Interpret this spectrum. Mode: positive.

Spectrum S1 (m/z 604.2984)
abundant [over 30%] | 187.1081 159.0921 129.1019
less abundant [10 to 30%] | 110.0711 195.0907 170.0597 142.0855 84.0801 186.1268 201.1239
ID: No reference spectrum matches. No formula scored well. Small ions: 159.0921 C10H11N2+, 110.0711 C5H8N3+, 84.0801 C5H10N+. Possible markers: 159.0921 (tryptophan immonium), 110.0711 (histidine immonium), 84.0801 (lysine or pipecolate immonium). Retention 4.2 min.

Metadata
Study organism: Acinonyx jubatus
Acquired on: maXis
Material: Nebraska Premium Canine meat diet
Method: C18 positive ESI maXis
Title: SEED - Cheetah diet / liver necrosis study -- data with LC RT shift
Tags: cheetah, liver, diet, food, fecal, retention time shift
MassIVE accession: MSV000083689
